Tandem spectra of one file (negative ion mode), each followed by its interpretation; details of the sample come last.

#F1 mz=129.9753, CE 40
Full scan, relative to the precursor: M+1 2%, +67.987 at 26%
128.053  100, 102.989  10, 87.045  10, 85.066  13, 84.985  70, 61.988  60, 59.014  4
Unassigned. Retention 5.8 min.

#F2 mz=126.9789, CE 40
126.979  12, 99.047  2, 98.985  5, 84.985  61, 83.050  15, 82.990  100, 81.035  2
Losses from the precursor: CO2 to 82.990. The spectrum may be mixed. Retention 5.8 min.

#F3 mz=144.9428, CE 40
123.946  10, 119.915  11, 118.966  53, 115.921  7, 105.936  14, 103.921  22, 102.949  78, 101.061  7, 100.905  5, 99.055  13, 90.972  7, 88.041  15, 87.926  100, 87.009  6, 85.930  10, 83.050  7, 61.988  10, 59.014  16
Likely inorganic or metal-containing ion. Estimated probability 0.80. The spectrum may be mixed. Retention 5.8 min.

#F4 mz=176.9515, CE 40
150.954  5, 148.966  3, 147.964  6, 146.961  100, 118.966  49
Likely inorganic or metal-containing ion. Estimated probability 0.80. The spectrum may be mixed. Retention 5.8 min.

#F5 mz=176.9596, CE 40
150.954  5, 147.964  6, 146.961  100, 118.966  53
Likely inorganic or metal-containing ion. Estimated probability 0.80. The spectrum may be mixed. Retention 5.9 min.

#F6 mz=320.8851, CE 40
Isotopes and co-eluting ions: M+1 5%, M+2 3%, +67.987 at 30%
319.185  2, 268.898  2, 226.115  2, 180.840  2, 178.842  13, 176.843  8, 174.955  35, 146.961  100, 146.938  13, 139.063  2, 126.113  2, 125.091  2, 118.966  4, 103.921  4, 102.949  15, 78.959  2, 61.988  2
Likely inorganic or metal-containing ion. Estimated probability 0.80. Retention 5.9 min.

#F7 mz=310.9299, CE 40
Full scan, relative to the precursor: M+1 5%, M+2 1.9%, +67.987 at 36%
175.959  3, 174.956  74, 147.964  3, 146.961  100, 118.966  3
Likely inorganic or metal-containing ion. Estimated probability 0.80. Retention 5.9 min.

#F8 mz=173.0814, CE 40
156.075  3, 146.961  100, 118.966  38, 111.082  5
Ion formula probably C8H13O4-. A better scan would help confirm this. Some main peaks are unassigned, so the spectrum may be mixed. The spectrum may be mixed. Retention 5.9 min.

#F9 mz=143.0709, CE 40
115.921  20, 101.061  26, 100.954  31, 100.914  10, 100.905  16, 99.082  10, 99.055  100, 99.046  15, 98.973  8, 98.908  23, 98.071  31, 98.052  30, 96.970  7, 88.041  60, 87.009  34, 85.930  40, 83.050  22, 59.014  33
Composition C7H11O3-; not identified further. Some main peaks are unassigned, so the spectrum may be mixed. The spectrum may be mixed. Retention 5.9 min.

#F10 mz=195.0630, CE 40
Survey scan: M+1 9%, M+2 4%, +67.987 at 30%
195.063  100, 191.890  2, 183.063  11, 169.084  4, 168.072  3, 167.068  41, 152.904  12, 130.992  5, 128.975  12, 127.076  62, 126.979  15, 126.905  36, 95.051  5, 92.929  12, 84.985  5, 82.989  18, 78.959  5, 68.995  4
Ion formula probably C8H12NaO4-. Another ion of the same compound would help confirm this. Estimated probability 0.74. Retention 5.9 min.
Peak assignments: m/z 68.995 CH2NaO2-; m/z 95.051 C6H7O-; m/z 127.076 C7H11O2-; m/z 167.068 C7H12NaO3-; m/z 195.063 C8H12NaO4- (precursor)

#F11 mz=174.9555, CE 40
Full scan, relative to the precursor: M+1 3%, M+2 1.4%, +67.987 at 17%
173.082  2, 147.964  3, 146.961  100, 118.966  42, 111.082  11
Reads as calcium adduct ion (CaC3H3O6-). Estimated probability 0.89. Retention 5.9 min.

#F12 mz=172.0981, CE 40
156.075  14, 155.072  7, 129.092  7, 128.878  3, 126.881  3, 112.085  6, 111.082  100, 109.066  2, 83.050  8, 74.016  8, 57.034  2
Unknown. Retention 5.9 min.

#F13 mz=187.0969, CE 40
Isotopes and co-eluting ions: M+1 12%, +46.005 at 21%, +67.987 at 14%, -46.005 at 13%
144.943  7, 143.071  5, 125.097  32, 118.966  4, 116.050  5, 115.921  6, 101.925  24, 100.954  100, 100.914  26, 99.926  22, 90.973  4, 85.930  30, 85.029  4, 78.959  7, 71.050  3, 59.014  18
Composition C9H15O4-; not identified further. Some main peaks are unassigned, so the spectrum may be mixed. Retention 5.9 min.

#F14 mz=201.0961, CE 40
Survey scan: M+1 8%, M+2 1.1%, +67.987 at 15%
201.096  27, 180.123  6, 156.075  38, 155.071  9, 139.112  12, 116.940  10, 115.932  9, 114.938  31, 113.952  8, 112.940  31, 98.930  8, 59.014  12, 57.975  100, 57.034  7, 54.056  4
Losses from the precursor: CH3NO to 156.075. Retention 6.0 min.

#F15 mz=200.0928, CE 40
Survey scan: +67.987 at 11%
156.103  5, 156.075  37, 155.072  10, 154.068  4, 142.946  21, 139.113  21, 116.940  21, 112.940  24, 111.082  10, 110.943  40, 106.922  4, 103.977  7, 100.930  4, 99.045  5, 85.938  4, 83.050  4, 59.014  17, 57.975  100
Unassigned. Retention 6.0 min.

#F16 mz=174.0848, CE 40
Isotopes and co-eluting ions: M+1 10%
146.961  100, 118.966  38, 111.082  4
Ion formula probably C8H13O4-. What was isolated is the M+1 isotope of that ion. Retention 6.0 min.

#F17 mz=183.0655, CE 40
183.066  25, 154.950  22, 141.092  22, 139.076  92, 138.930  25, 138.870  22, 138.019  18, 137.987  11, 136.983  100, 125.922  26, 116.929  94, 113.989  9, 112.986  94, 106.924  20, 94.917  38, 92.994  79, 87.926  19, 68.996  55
Ion formula probably C9H11O4-. Some main peaks are unassigned, so the spectrum may be mixed. The spectrum may be mixed. Retention 6.0 min.

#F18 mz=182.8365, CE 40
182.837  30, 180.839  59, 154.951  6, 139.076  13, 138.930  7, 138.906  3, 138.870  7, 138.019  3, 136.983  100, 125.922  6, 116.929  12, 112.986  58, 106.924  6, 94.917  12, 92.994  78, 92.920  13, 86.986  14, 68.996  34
Likely inorganic or metal-containing ion. Estimated probability 0.80. The spectrum may be mixed. Retention 6.0 min.

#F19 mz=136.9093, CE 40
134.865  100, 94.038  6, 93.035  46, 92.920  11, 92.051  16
Likely inorganic or metal-containing ion. Estimated probability 0.80. The spectrum may be mixed. Retention 6.0 min.

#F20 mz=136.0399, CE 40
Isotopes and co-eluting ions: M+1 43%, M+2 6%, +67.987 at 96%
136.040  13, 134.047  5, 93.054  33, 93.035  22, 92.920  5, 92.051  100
Losses from the precursor: HNCO to 93.035, CO2 to 92.051. Retention 6.0 min.

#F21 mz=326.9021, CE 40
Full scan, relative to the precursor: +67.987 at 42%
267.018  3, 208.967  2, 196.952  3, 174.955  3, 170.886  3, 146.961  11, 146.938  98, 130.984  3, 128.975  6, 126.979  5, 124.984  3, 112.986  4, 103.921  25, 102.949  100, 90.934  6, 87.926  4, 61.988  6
Likely inorganic or metal-containing ion. Estimated probability 0.80. Retention 6.0 min.

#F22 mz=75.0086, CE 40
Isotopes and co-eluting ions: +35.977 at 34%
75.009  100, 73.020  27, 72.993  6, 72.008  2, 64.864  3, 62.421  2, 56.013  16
Ion formula probably C2H3O3-. Retention 6.0 min.

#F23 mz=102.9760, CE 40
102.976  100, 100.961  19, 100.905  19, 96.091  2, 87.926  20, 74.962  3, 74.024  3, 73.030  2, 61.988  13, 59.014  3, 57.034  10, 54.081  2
No confident match or formula. The spectrum may be mixed. Retention 6.0 min.

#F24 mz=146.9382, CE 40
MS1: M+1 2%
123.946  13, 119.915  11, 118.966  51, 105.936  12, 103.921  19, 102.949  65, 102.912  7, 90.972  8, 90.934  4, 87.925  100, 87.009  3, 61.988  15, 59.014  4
Likely inorganic or metal-containing ion. Estimated probability 0.80. Retention 6.0 min.

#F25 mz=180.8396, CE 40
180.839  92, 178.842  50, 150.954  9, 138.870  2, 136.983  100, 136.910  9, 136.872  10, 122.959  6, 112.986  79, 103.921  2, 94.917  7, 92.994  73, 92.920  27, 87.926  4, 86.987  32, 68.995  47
Likely inorganic or metal-containing ion. Estimated probability 0.80. The spectrum may be mixed. Retention 6.0 min.

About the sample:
Species: Caenorhabditis elegans
Treatment: heat shock
Fraction: 4-4.5 min
Method: negative mode
Sample metadata: fractionation: fraction 4-4.5 min
Project: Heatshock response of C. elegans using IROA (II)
